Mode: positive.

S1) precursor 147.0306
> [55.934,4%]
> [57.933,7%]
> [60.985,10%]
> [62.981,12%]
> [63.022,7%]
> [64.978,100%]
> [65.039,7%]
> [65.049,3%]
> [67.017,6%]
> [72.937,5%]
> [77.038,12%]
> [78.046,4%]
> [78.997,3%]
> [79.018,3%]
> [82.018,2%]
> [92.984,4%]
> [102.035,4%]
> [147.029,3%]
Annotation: Likely inorganic or metal-containing ion. Eluted at 8.5 min.

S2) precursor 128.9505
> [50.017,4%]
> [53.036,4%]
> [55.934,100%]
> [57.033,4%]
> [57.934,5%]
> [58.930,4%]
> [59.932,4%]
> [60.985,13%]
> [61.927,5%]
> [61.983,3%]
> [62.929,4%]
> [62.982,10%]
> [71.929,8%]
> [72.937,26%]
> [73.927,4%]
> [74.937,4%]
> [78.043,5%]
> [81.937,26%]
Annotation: Likely inorganic or metal-containing ion. Eluted at 9.8 min.

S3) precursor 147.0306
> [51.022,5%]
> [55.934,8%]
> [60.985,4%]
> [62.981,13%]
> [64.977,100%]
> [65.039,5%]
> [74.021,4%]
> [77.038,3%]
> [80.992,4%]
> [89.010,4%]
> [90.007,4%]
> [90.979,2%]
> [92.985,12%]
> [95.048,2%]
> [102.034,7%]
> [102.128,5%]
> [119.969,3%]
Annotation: Likely inorganic or metal-containing ion. Eluted at 9.0 min.

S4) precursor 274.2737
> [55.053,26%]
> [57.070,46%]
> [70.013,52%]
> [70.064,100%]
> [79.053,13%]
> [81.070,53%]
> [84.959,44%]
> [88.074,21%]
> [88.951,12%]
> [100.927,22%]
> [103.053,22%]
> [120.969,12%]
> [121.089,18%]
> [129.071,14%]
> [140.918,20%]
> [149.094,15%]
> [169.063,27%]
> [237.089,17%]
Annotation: Tentative composition C16H36NO2+. Much of the strong signal is not assigned to this ion. Eluted at 8.0 min.

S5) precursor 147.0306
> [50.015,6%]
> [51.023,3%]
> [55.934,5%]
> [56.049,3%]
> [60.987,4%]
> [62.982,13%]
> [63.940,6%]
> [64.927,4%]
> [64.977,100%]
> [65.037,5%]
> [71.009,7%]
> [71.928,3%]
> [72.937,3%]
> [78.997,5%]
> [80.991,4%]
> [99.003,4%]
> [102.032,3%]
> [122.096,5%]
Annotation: Likely inorganic or metal-containing ion. Eluted at 7.2 min.

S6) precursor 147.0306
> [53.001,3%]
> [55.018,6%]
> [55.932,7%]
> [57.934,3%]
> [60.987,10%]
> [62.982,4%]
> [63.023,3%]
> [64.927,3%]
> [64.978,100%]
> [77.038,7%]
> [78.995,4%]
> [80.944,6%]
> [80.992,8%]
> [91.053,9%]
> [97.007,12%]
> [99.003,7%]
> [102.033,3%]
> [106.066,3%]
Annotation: Likely inorganic or metal-containing ion. Eluted at 6.2 min.

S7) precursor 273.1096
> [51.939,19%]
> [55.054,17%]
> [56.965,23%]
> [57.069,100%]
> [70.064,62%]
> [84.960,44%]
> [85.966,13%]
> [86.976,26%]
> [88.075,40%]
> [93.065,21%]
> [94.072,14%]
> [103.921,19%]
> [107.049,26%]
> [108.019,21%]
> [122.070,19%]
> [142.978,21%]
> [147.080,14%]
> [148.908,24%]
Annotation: Fragments with one fitting formula: 108.019 C4H2N3O+, 88.075 C4H10NO+, 57.069 C4H9+, 55.054 C4H7+. Eluted at 8.0 min.

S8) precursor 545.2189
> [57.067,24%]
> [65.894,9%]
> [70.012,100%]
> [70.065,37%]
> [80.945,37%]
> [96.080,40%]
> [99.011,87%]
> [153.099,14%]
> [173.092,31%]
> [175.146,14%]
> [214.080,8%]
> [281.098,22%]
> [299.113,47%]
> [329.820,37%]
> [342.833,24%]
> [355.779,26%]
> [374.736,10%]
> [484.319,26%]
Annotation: Fragments with one fitting formula: 96.080 C6H10N+, 70.065 C4H8N+. Eluted at 6.1 min.

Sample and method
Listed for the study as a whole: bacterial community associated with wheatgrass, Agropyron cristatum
Acquired on: Agilent iFunnel 6550 Q-ToF LC/MS System
Study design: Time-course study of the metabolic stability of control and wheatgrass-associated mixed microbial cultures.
Material: mixed microbial culture
Dataset: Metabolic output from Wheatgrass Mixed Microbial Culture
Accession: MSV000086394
